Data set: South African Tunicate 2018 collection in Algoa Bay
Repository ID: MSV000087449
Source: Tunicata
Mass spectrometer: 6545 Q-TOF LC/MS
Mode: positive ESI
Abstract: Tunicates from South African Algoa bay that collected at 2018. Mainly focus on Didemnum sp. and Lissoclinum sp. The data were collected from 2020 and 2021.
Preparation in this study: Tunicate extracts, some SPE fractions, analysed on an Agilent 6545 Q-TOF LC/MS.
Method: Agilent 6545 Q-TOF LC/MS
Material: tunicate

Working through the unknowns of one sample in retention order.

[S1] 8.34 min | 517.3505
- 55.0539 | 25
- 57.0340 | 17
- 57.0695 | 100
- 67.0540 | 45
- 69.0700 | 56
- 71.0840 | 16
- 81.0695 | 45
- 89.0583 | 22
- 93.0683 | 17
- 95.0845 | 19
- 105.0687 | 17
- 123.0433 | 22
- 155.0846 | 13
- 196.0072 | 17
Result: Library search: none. No formula scored well. Low-mass fragments fit 155.0846 C12H11+, 81.0695 C6H9+, 69.0700 C5H9+, 67.0540 C5H7+, 57.0695 C4H9+, 57.0340 C3H5O+, 55.0539 C4H7+.

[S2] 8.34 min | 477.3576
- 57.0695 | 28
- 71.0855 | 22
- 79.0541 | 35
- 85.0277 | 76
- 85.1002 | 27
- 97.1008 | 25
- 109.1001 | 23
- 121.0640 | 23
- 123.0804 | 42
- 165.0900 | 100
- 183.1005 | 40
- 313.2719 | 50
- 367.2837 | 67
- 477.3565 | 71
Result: Ion formula probably C29H49O5+. Confidence 0.87.
Annotated peaks: 57.0695 C4H9+; 71.0855 C5H11+; 79.0541 C6H7+; 85.0277 C4H5O2+; 85.1002 C6H13+; 97.1008 C7H13+; 109.1001 C8H13+; 121.0640 C8H9O+; 123.0804 C8H11O+; 165.0900 C10H13O2+; 183.1005 C10H15O3+; 313.2719 C19H37O3+ (C10H12O2 lost); 367.2837 C22H39O4+ (C7H10O lost); 477.3565 precursor

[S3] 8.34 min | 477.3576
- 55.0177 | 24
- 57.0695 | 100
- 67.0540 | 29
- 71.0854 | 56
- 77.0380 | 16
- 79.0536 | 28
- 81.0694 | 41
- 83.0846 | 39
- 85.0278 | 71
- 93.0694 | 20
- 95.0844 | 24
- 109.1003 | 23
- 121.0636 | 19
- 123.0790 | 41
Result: Ion formula probably C29H49O5+. Confidence 0.58.
Annotated peaks: 55.0177 C3H3O+; 57.0695 C4H9+; 67.0540 C5H7+; 71.0854 C5H11+; 77.0380 C6H5+; 79.0536 C6H7+; 81.0694 C6H9+; 83.0846 C6H11+; 85.0278 C4H5O2+; 93.0694 C7H9+; 109.1003 C8H13+

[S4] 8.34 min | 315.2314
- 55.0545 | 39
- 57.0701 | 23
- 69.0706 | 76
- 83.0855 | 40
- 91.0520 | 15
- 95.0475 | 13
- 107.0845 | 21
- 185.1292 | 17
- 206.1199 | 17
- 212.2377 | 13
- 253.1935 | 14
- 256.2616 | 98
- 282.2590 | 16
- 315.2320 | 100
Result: Ion formula probably C21H31O2+. Confidence 0.84.
Annotated peaks: 55.0545 C4H7+; 57.0701 C4H9+; 69.0706 C5H9+; 83.0855 C6H11+; 107.0845 C8H11+; 253.1935 C19H25+ (C2H6O2 lost); 315.2320 precursor

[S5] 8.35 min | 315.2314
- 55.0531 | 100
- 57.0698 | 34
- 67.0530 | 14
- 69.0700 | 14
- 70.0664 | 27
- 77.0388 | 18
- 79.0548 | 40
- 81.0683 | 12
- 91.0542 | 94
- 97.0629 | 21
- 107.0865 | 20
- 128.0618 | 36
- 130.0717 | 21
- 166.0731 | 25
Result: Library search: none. No formula scored well. Low-mass fragments fit 91.0542 C7H7+, 79.0548 C6H7+, 77.0388 C6H5+, 69.0700 C5H9+, 57.0698 C4H9+. Possible markers: 91.0542 (benzyl or tropylium).

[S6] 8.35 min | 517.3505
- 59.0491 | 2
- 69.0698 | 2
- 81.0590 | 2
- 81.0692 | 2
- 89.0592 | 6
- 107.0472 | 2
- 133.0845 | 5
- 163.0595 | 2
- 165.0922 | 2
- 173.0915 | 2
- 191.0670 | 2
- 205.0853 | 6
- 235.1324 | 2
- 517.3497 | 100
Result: Ion formula probably C29H50NaO6+. Confidence 0.63.
Annotated peaks: 59.0491 C3H7O+; 69.0698 C5H9+; 81.0692 C6H9+; 107.0472 C5H8NaO+; 163.0595 C6H11O5+; 191.0670 C9H12NaO3+; 205.0853 C12H13O3+; 235.1324 C14H19O3+; 517.3497 precursor

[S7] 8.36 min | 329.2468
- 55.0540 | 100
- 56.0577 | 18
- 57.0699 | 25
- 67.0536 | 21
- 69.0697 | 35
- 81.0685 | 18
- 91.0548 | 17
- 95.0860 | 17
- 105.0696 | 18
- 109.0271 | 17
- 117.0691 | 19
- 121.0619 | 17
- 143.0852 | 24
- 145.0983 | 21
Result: Ion formula probably C22H33O2+. Confidence 0.81.
Annotated peaks: 55.0540 C4H7+; 57.0699 C4H9+; 67.0536 C5H7+; 69.0697 C5H9+; 91.0548 C7H7+; 95.0860 C7H11+; 105.0696 C8H9+; 117.0691 C9H9+; 143.0852 C11H11+ (C11H22O2 lost)

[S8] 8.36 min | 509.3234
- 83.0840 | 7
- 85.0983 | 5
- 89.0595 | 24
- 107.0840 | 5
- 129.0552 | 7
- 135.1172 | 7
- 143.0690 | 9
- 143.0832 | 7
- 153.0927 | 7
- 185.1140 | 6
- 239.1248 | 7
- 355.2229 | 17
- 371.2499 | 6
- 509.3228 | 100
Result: Ion formula probably C30H46NaO5+. Confidence 0.54.
Annotated peaks: 129.0552 C6H9O3+; 135.1172 C10H15+; 185.1140 C8H18NaO3+; 239.1248 C11H20NaO4+; 355.2229 C21H32NaO3+ (C9H14O2 lost); 509.3228 precursor

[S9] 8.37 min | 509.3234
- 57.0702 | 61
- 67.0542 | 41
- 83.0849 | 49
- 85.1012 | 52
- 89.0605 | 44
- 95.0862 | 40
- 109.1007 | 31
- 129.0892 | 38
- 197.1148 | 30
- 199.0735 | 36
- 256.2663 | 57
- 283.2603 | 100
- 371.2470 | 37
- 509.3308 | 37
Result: Ion formula probably C30H46NaO5+. Confidence 0.51.
Annotated peaks: 57.0702 C4H9+; 67.0542 C5H7+; 83.0849 C6H11+; 85.1012 C6H13+; 95.0862 C7H11+; 109.1007 C8H13+; 197.1148 C9H18NaO3+; 199.0735 C11H12NaO2+

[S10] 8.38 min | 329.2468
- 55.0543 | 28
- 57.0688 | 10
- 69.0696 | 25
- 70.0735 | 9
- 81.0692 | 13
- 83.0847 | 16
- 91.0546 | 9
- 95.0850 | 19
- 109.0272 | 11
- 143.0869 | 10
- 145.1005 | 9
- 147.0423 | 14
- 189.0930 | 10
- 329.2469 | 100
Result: Ion formula probably C22H33O2+.

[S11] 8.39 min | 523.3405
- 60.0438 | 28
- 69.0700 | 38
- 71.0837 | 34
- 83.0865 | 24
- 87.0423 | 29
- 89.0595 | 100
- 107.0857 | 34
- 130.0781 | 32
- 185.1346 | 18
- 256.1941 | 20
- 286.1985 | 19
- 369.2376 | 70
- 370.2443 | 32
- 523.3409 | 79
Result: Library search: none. No formula scored well. Low-mass fragments fit 107.0857 C8H11+, 89.0595 C4H9O2+, 69.0700 C5H9+, 60.0438 C2H6NO+. Possible markers: 89.0595 (polyethylene glycol unit).

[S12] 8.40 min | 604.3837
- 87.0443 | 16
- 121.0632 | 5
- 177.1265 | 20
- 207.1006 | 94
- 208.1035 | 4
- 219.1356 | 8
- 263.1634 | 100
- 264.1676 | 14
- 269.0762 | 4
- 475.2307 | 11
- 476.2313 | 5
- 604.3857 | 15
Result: Likely Cc1cc(CCC(=O)OCCOCCOCCOC(=O)CCc2cc(C)c(O)c(C(C)(C)C)c2)cc(C(C)(C)C)c1O (C34H50O8, [M+NH4]+). Likely class: Benzene and substituted derivatives. Confidence 0.72.
Chance of each structure for C34H50O8 [M+NH4]+: 72% Cc1cc(CCC(=O)OCCOCCOCCOC(=O)CCc2cc(C)c(O)c(C(C)(C)C)c2)cc(C(C)(C)C)c1O; 5% Cc1cc(O)c(C(C)(C)C)cc1CCC(=O)OCCOCCOCCOC(=O)CCc1cc(C(C)(C)C)c(O)cc1C; 23% none of these
Annotated peaks: 87.0443 C4H7O2+; 177.1265 C12H17O+ (*Cc1cc(C)c(O)c(C(C)(C)C)c1); 207.1006 C12H15O3+; 263.1634 C16H23O3+ (*CCOC(=O)CCc1cc(C)c(O)c(C(C)(C)C)c1); 475.2307 C26H35O8+ (C8H19N lost); 604.3857 precursor

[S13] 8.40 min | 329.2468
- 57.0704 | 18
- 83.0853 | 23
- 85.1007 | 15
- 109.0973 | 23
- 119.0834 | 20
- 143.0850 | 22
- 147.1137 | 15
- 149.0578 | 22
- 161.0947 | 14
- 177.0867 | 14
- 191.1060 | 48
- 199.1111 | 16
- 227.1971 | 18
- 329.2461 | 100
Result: Ion formula probably C22H33O2+.

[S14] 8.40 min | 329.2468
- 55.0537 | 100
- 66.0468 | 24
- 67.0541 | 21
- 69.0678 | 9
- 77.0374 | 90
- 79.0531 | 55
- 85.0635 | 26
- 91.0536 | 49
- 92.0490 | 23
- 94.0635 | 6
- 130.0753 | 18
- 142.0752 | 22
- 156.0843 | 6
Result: Ion formula probably C22H33O2+. A better scan would help confirm this.

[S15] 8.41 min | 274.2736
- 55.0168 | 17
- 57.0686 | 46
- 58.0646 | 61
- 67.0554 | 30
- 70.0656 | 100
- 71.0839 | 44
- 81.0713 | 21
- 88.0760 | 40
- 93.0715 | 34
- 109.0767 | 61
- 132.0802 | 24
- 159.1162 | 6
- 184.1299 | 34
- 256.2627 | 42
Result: Ion C16H36NO2+, likely [M+H]+ of C16H35NO2; structure open.

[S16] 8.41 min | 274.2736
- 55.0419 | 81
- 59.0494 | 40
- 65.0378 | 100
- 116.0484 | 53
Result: Ion formula probably C16H36NO2+. Confidence 0.60.
Chance of each structure for C16H32O2 [M+NH4]+: 30% Palmitic acid, CCCCCCCCCCCCCCCC(=O)O; 70% none of these
Annotated peaks: 59.0494 C3H7O+; 65.0378 C5H5+

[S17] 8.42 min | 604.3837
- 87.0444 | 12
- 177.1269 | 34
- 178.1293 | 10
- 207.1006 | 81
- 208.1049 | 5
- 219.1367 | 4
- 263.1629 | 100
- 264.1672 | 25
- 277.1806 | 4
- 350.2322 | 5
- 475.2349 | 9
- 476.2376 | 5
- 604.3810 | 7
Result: Likely Cc1cc(CCC(=O)OCCOCCOCCOC(=O)CCc2cc(C)c(O)c(C(C)(C)C)c2)cc(C(C)(C)C)c1O (C34H50O8, [M+NH4]+). Likely class: Benzene and substituted derivatives. Confidence 0.72.
Chance of each structure for C34H50O8 [M+NH4]+: 72% Cc1cc(CCC(=O)OCCOCCOCCOC(=O)CCc2cc(C)c(O)c(C(C)(C)C)c2)cc(C(C)(C)C)c1O; 5% Cc1cc(O)c(C(C)(C)C)cc1CCC(=O)OCCOCCOCCOC(=O)CCc1cc(C(C)(C)C)c(O)cc1C; 23% none of these
Annotated peaks: 87.0444 C4H7O2+; 177.1269 C12H17O+ (*Cc1cc(C)c(O)c(C(C)(C)C)c1); 207.1006 C12H15O3+; 219.1367 C14H19O2+ (*C(=O)CCc1cc(C)c(O)c(C(C)(C)C)c1); 263.1629 C16H23O3+ (*CCOC(=O)CCc1cc(C)c(O)c(C(C)(C)C)c1); 277.1806 C17H25O3+; 350.2322 C20H32NO4+; 475.2349 C26H35O8+ (C8H19N lost); 604.3810 precursor

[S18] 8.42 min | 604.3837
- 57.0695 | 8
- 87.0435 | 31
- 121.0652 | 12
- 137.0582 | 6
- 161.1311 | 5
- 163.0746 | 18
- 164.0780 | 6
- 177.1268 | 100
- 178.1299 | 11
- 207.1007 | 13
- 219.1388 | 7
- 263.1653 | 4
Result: Likely Cc1cc(CCC(=O)OCCOCCOCCOC(=O)CCc2cc(C)c(O)c(C(C)(C)C)c2)cc(C(C)(C)C)c1O (C34H50O8, [M+NH4]+). Confidence 0.80.
Chance of each structure for C34H50O8 [M+NH4]+: 80% Cc1cc(CCC(=O)OCCOCCOCCOC(=O)CCc2cc(C)c(O)c(C(C)(C)C)c2)cc(C(C)(C)C)c1O; 20% none of these
Annotated peaks: 57.0695 C4H9+ (*C(C)(C)C); 87.0435 C4H7O2+; 121.0652 C8H9O+; 163.0746 C10H11O2+; 177.1268 C12H17O+ (*Cc1cc(C)c(O)c(C(C)(C)C)c1); 207.1007 C12H15O3+; 219.1388 C14H19O2+ (*C(=O)CCc1cc(C)c(O)c(C(C)(C)C)c1); 263.1653 C16H23O3+ (*CCOC(=O)CCc1cc(C)c(O)c(C(C)(C)C)c1)

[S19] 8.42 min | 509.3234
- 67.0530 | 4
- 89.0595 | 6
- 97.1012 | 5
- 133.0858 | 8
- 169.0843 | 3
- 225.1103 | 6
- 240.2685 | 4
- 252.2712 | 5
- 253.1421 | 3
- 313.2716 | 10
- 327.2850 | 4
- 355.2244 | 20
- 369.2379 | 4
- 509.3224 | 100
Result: Ion formula probably C30H46NaO5+. A better scan would help confirm this. Confidence 0.65.
Annotated peaks: 97.1012 C7H13+; 169.0843 C7H14NaO3+; 225.1103 C10H18NaO4+; 355.2244 C21H32NaO3+ (C9H14O2 lost); 369.2379 C22H34NaO3+ (C8H12O2 lost); 509.3224 precursor

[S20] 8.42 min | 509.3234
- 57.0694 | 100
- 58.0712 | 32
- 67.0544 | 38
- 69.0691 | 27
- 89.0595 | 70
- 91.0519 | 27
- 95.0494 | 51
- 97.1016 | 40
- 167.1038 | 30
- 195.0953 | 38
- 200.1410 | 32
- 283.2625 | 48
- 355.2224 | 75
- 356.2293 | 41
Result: Ion formula probably C30H46NaO5+. A better scan would help confirm this. Confidence 0.67.
Annotated peaks: 57.0694 C4H9+; 67.0544 C5H7+; 69.0691 C5H9+; 95.0494 C6H7O+; 97.1016 C7H13+; 167.1038 C8H16NaO2+; 283.2625 C18H35O2+; 355.2224 C21H32NaO3+ (C9H14O2 lost)

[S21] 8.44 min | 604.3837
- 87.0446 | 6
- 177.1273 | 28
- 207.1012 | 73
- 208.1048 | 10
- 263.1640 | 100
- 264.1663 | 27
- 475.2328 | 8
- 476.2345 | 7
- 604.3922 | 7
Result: Likely Cc1cc(CCC(=O)OCCOCCOCCOC(=O)CCc2cc(C)c(O)c(C(C)(C)C)c2)cc(C(C)(C)C)c1O (C34H50O8, [M+NH4]+). Likely class: Benzene and substituted derivatives. Confidence 0.72.
Chance of each structure for C34H50O8 [M+NH4]+: 72% Cc1cc(CCC(=O)OCCOCCOCCOC(=O)CCc2cc(C)c(O)c(C(C)(C)C)c2)cc(C(C)(C)C)c1O; 5% Cc1cc(O)c(C(C)(C)C)cc1CCC(=O)OCCOCCOCCOC(=O)CCc1cc(C(C)(C)C)c(O)cc1C; 23% none of these
Annotated peaks: 87.0446 C4H7O2+; 177.1273 C12H17O+ (*Cc1cc(C)c(O)c(C(C)(C)C)c1); 207.1012 C12H15O3+; 263.1640 C16H23O3+ (*CCOC(=O)CCc1cc(C)c(O)c(C(C)(C)C)c1); 475.2328 C26H35O8+ (C8H19N lost)

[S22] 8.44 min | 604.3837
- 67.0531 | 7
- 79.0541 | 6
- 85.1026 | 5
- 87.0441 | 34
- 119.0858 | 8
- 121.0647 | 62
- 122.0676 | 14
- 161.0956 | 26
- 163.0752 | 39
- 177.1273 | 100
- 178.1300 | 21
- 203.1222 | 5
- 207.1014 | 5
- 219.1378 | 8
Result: Tentatively Cc1cc(CCC(=O)OCCOCCOCCOC(=O)CCc2cc(C)c(O)c(C(C)(C)C)c2)cc(C(C)(C)C)c1O (C34H50O8, [M+NH4]+). Likely class: Benzene and substituted derivatives. Confidence 0.70.
Chance of each structure for C34H50O8 [M+NH4]+: 70% Cc1cc(CCC(=O)OCCOCCOCCOC(=O)CCc2cc(C)c(O)c(C(C)(C)C)c2)cc(C(C)(C)C)c1O; 3% Cc1cc(CCC(=O)OCCOCCOCCOC(=O)CCc2cc(C)c(O)c(C(C)(C)C)c2)cc(CC(C)C)c1O; 27% none of these
Annotated peaks: 79.0541 C6H7+; 87.0441 C4H7O2+; 119.0858 C9H11+; 121.0647 C8H9O+; 161.0956 C11H13O+; 163.0752 C10H11O2+; 177.1273 C12H17O+; 207.1014 C12H15O3+; 219.1378 C14H19O2+

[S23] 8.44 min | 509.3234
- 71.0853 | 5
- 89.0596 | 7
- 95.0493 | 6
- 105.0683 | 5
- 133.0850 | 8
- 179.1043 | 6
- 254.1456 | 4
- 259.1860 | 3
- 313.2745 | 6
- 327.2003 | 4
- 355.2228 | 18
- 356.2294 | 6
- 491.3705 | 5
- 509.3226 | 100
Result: Ion formula probably C30H46NaO5+. A better scan would help confirm this. Confidence 0.62.
Annotated peaks: 71.0853 C5H11+; 95.0493 C6H7O+; 179.1043 C9H16NaO2+; 313.2745 C19H37O3+ (C11H9NaO2 lost); 355.2228 C21H32NaO3+ (C9H14O2 lost); 509.3226 precursor

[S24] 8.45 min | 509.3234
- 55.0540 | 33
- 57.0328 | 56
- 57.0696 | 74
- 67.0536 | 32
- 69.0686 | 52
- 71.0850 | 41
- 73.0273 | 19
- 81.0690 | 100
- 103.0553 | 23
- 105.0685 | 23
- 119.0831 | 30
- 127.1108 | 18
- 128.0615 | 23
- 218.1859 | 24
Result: Ion formula probably C30H46NaO5+. Confidence 0.59.
Annotated peaks: 55.0540 C4H7+; 57.0328 C3H5O+; 57.0696 C4H9+; 67.0536 C5H7+; 71.0850 C5H11+; 81.0690 C6H9+; 127.1108 C8H15O+; 128.0615 C10H8+•

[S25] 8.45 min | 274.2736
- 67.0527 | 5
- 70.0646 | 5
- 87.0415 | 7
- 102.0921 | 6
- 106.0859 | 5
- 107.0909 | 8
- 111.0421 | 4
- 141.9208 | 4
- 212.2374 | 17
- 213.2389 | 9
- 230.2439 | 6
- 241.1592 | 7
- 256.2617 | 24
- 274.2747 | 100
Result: Ion C16H36NO2+, likely [M+H]+ of C16H35NO2; structure open.

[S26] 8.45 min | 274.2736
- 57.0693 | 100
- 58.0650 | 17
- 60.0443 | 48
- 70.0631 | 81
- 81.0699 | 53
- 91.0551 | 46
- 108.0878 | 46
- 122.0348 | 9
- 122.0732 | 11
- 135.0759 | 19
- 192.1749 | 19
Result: [M+H]+ of C16H35NO2; a weak lead is Lauryldiethanolamine, CCCCCCCCCCCCN(CCO)CCO or something close to it.

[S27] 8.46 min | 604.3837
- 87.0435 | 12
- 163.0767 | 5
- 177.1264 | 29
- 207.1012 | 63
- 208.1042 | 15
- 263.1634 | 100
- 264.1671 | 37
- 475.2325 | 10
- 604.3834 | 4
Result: Likely Cc1cc(CCC(=O)OCCOCCOCCOC(=O)CCc2cc(C)c(O)c(C(C)(C)C)c2)cc(C(C)(C)C)c1O (C34H50O8, [M+NH4]+). Likely class: Benzene and substituted derivatives. Confidence 0.72.
Chance of each structure for C34H50O8 [M+NH4]+: 72% Cc1cc(CCC(=O)OCCOCCOCCOC(=O)CCc2cc(C)c(O)c(C(C)(C)C)c2)cc(C(C)(C)C)c1O; 5% Cc1cc(O)c(C(C)(C)C)cc1CCC(=O)OCCOCCOCCOC(=O)CCc1cc(C(C)(C)C)c(O)cc1C; 23% none of these
Annotated peaks: 87.0435 C4H7O2+; 177.1264 C12H17O+ (*Cc1cc(C)c(O)c(C(C)(C)C)c1); 207.1012 C12H15O3+; 263.1634 C16H23O3+ (*CCOC(=O)CCc1cc(C)c(O)c(C(C)(C)C)c1); 475.2325 C26H35O8+ (C8H19N lost); 604.3834 precursor

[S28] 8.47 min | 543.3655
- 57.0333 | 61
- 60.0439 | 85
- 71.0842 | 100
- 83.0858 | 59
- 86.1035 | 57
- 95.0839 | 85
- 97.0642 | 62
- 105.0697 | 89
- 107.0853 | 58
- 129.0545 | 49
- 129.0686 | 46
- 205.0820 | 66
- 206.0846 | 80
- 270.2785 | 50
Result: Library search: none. No formula scored well. Low-mass fragments fit 107.0853 C8H11+, 105.0697 C8H9+, 83.0858 C6H11+, 60.0439 C2H6NO+, 57.0333 C3H5O+.

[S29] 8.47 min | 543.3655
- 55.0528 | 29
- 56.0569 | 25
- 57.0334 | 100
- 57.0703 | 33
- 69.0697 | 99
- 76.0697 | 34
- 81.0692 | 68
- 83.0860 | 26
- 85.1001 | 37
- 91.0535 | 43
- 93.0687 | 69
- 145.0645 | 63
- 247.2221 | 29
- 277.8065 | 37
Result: Ion formula probably C31H52NaO6+. Confidence 0.60.
Annotated peaks: 57.0334 C3H5O+; 57.0703 C4H9+; 69.0697 C5H9+; 81.0692 C6H9+; 83.0860 C6H11+; 91.0535 C7H7+; 145.0645 C10H9O+
